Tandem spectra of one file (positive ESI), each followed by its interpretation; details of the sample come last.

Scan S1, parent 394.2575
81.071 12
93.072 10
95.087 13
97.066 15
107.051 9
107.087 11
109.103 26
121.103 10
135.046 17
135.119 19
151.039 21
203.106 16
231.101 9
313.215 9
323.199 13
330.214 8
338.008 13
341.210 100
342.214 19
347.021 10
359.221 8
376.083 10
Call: Best ion formula, uncertain: C22H36NO5+. A better scan would help confirm this. It comes off at 314 s.

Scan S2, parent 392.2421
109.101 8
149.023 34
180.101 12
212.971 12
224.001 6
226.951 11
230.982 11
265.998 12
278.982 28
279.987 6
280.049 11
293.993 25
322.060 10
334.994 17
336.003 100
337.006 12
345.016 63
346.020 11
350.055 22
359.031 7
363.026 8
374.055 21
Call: Best ion formula, uncertain: C22H34NO5+. It comes off at 336 s.

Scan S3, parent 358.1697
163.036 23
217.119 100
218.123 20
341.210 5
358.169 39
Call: Best ion formula, uncertain: C19H26NaO5+. The selected precursor is its M+1 isotope peak. It comes off at 312 s.

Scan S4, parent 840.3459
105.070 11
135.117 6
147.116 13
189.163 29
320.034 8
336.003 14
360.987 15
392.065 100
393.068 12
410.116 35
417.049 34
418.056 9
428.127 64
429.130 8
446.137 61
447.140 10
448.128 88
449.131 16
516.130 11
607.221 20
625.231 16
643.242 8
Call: Small ions: 147.116 C11H15+, 135.117 C10H15+, 105.070 C8H9+. Formula: undetermined. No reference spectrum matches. It comes off at 304 s.

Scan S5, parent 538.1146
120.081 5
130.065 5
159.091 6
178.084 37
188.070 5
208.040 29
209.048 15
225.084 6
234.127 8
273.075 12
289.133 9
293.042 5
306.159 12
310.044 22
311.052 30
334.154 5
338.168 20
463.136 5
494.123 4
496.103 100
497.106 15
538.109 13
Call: Small ions: 159.091 C10H11N2+, 120.081 C8H10N+. Formula: undetermined. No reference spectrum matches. It comes off at 254 s.

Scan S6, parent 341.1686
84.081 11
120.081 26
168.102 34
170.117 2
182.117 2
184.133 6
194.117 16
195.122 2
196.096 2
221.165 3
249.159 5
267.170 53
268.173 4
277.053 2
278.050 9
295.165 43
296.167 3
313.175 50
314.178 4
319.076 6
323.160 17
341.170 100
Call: Ion C16H25N2O6+, likely [M+H]+ of C16H24N2O6; structure open. It comes off at 250 s.
Peak formulas, by exact mass: m/z 84.081 C5H10N+ | m/z 120.081 C8H10N+ | m/z 168.102 C9H14NO2+ | m/z 182.117 C10H16NO2+ | m/z 184.133 C10H18NO2+ | m/z 194.117 C11H16NO2+ | m/z 196.096 C10H14NO3+ | m/z 221.165 C13H21N2O+ | m/z 249.159 C14H21N2O2+ | m/z 267.170 C14H23N2O3+ | m/z 295.165 C15H23N2O4+ | m/z 313.175 C15H25N2O5+ | m/z 323.160 C16H23N2O5+ | m/z 341.170 C16H25N2O6+ (precursor)

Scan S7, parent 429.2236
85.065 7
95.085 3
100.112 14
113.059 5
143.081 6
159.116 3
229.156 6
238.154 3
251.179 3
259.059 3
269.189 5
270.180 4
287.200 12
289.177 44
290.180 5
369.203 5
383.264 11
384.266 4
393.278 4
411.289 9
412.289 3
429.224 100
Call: Ion C23H34NaO6+, likely [M+Na]+ of C23H34O6; structure open. A better scan would help confirm this. It comes off at 268 s.
Peak formulas, by exact mass: m/z 85.065 C5H9O+ | m/z 95.085 C7H11+ | m/z 113.059 C6H9O2+ | m/z 159.116 C12H15+ | m/z 229.156 C14H22NaO+ | m/z 251.179 C19H23+ | m/z 269.189 C19H25O+ | m/z 287.200 C19H27O2+ | m/z 289.177 C16H26NaO3+ | m/z 369.203 C21H30NaO4+ | m/z 429.224 C23H34NaO6+ (precursor)

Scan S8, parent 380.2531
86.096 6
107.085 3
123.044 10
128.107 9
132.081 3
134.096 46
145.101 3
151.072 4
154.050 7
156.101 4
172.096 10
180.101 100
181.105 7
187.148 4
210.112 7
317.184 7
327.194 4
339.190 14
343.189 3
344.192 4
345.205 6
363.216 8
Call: Best ion formula, uncertain: C20H34N3O4+. It comes off at 265 s.
Peak formulas, by exact mass: m/z 86.096 C5H12N+ | m/z 123.044 C7H7O2+ | m/z 128.107 C7H14NO+ | m/z 134.096 C9H12N+ | m/z 154.050 C7H8NO3+ | m/z 172.096 C8H14NO3+ | m/z 180.101 C10H14NO2+ | m/z 210.112 C11H16NO3+

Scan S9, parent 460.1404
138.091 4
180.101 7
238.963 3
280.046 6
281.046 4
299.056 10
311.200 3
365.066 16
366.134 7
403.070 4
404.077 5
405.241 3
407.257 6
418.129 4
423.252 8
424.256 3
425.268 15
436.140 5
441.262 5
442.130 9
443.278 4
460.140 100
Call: Losses from the precursor: H2O to 442.130. Small ions: 138.091 C8H12NO+. Formula: undetermined. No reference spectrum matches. It comes off at 244 s.

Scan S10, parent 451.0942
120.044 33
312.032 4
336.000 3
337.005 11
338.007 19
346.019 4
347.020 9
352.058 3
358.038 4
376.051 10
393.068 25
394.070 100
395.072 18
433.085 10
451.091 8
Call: Composition C23H19N2O6S+; not identified further. A better scan would help confirm this. It comes off at 327 s.

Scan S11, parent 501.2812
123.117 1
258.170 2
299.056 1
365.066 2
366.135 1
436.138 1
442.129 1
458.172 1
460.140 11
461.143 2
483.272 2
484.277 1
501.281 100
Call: Best ion formula, uncertain: C27H42NaO7+. A better scan would help confirm this. It comes off at 246 s.

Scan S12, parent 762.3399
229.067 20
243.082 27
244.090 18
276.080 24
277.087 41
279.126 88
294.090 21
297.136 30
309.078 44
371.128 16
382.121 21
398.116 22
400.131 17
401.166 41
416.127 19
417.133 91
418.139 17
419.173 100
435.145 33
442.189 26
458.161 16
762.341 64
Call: Formula: undetermined. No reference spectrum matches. It comes off at 324 s.

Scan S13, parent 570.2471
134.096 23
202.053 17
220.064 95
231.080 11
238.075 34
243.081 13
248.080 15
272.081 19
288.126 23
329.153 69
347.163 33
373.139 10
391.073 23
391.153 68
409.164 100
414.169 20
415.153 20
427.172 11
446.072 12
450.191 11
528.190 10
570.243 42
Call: Small ions: 134.096 C9H12N+. Candidate ion formulas, none certain: C26H40N3O9S+ (score 0.14, explains 85%). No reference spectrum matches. It comes off at 267 s.

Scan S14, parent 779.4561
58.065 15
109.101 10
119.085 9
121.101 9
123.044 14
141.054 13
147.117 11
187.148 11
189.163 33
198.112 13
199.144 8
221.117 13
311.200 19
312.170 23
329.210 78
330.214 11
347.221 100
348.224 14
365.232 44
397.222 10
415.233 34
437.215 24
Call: Small ions: 147.117 C11H15+, 141.054 C7H9O3+, 123.044 C7H7O2+, 121.101 C9H13+, 119.085 C9H11+, 109.101 C8H13+, 58.065 C3H8N+. Formula: undetermined. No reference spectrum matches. It comes off at 274 s.

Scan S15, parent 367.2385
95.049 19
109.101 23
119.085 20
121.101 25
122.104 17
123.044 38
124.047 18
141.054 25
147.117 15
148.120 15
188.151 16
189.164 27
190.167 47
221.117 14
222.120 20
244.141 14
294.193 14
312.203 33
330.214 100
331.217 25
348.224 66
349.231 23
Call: Small ions: 147.117 C11H15+, 141.054 C7H9O3+, 123.044 C7H7O2+, 121.101 C9H13+, 119.085 C9H11+, 109.101 C8H13+, 95.049 C6H7O+. Formula: undetermined. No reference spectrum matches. It comes off at 276 s.

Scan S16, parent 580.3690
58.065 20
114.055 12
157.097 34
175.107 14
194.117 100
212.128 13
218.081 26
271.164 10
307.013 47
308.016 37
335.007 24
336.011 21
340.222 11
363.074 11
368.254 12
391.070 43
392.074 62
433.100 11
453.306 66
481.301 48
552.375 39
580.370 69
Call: [M+H]+ of C29H49N5O7; probably 3-Valinedestruxin B, CCC(C)C1NC(=O)C2CCCN2C(=O)C(CC(C)C)OC(=O)CCNC(=O)C(C)N(C)C(=O)C(C(C)C)NC1=O or a near isomer. Class: Peptidomimetics. It comes off at 312 s.
Structure candidates for C29H49N5O7 [M+H]+, most likely first: 7% 3-Valinedestruxin B, CCC(C)C1NC(=O)C2CCCN2C(=O)C(CC(C)C)OC(=O)CCNC(=O)C(C)N(C)C(=O)C(C(C)C)NC1=O | 5% CCC(C)C1NC(=O)C2CCCN2C(=O)C(C(C)CC)OC(=O)CCNC(=O)C(C)N(C)C(=O)C(C(C)C)NC1=O | 88% not listed
Peak formulas, by exact mass: m/z 58.065 C3H8N+ | m/z 114.055 C5H8NO2+ | m/z 157.097 C7H13N2O2+ | m/z 175.107 C7H15N2O3+ | m/z 194.117 C11H16NO2+ | m/z 212.128 C11H18NO3+ | m/z 218.081 C12H12NO3+ | m/z 271.164 C13H23N2O4+ | m/z 340.222 C17H30N3O4+ | m/z 368.254 C19H34N3O4+ | m/z 453.306 C23H41N4O5+ | m/z 481.301 C24H41N4O6+ | m/z 552.375 C28H50N5O6+ | m/z 580.370 C29H50N5O7+ (precursor)

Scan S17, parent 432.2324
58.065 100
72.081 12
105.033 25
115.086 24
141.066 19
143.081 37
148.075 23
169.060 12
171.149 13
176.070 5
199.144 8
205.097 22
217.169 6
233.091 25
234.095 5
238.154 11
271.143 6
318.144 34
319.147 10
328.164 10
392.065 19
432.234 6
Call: Candidate ion formulas, none certain: C19H34N3O8+ (score 0.73, explains 91%). The first would be C19H33N3O8 as [M+H]+. If C19H34N3O8+: fragment formulas: 328.164 C18H22N3O3+, 318.144 C16H20N3O4+, 271.143 C16H19N2O2+, 238.154 C12H20N3O2+, 233.091 C12H13N2O3+, 217.169 C14H21N2+, 205.097 C11H13N2O2+, 199.144 C10H19N2O2+, 176.070 C10H10NO2+, 171.149 C9H19N2O+, 169.060 C7H9N2O3+, 148.075 C9H10NO+, 143.081 C6H11N2O2+, 141.066 C6H9N2O2+, 115.086 C5H11N2O+, 105.033 C7H5O+, 72.081 C4H10N+, 58.065 C3H8N+. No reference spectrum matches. It comes off at 291 s.

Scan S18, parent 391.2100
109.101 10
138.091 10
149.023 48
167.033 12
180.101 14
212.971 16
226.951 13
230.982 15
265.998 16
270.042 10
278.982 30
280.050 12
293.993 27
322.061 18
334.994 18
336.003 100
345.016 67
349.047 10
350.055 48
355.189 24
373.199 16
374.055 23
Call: Likely metal adduct ion. It comes off at 325 s.

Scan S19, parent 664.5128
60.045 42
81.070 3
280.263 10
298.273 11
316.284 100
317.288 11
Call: Best ion formula, uncertain: C39H70NO7+. It comes off at 337 s.
Peak formulas, by exact mass: m/z 280.263 C18H34NO+ | m/z 298.273 C18H36NO2+ | m/z 316.284 C18H38NO3+

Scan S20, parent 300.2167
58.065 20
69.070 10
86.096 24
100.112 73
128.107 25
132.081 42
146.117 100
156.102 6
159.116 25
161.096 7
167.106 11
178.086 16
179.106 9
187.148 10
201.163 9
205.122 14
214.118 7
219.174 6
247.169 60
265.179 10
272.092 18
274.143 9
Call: Best ion formula, uncertain: C16H30NO4+. It comes off at 247 s.
Peak formulas, by exact mass: m/z 58.065 C3H8N+ | m/z 69.070 C5H9+ | m/z 86.096 C5H12N+ | m/z 100.112 C6H14N+ | m/z 128.107 C7H14NO+ | m/z 132.081 C9H10N+ | m/z 146.117 C7H16NO2+ | m/z 156.102 C8H14NO2+ | m/z 159.116 C12H15+ | m/z 161.096 C11H13O+ | m/z 167.106 C10H15O2+ | m/z 187.148 C14H19+ | m/z 201.163 C15H21+ | m/z 205.122 C13H17O2+ | m/z 219.174 C15H23O+ | m/z 247.169 C16H23O2+ | m/z 265.179 C16H25O3+

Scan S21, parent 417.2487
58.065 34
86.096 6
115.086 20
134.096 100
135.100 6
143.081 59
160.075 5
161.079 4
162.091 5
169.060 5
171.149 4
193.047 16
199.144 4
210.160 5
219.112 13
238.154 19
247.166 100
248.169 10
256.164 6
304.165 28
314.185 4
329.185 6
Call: Ion C22H33N4O4+, likely [M+H]+ of C22H32N4O4; structure open. Class: Carboxylic acids and derivatives. It comes off at 253 s.
Structure candidates for C22H32N4O4 [M+H]+, most likely first: 14% CC(C)CC1N=C(O)C(C)N(C)C(=O)CN=C(O)C(Cc2ccccc2)N(C)C1=O | 3% CC(C)CC1NC(=O)C(Cc2ccccc2)N(C)C(=O)CNC(=O)C(C)N(C)C1=O (in silico) | 83% not listed
Peak formulas, by exact mass: m/z 58.065 C3H8N+ | m/z 86.096 C5H12N+ | m/z 115.086 C5H11N2O+ | m/z 134.096 C9H12N+ | m/z 143.081 C6H11N2O2+ | m/z 160.075 C10H10NO+ | m/z 162.091 C10H12NO+ | m/z 169.060 C7H9N2O3+ | m/z 171.149 C9H19N2O+ | m/z 199.144 C10H19N2O2+ | m/z 210.160 C11H20N3O+ | m/z 219.112 C12H15N2O2+ | m/z 238.154 C12H20N3O2+ | m/z 256.164 C12H22N3O3+ | m/z 304.165 C16H22N3O3+ | m/z 314.185 C18H24N3O2+ | m/z 329.185 C19H25N2O3+

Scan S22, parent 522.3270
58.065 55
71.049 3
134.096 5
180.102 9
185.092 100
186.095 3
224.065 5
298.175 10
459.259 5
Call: Small ions: 58.065 C3H8N+. Formula: undetermined. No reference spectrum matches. It comes off at 261 s.

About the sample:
Sample origin: Alternaria
Mass spectrometer: Q Exactive
Preparation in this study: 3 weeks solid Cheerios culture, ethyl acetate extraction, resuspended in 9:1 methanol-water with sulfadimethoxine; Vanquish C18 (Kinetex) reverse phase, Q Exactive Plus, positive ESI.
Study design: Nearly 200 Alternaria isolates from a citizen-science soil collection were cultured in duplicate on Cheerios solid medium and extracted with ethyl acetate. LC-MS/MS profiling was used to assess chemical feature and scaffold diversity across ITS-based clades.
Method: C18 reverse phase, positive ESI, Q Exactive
Extract: ethyl acetate
Material: fungal culture extract
Time: 3 weeks
Data set: Chemical and Genetic Fungal Diversity
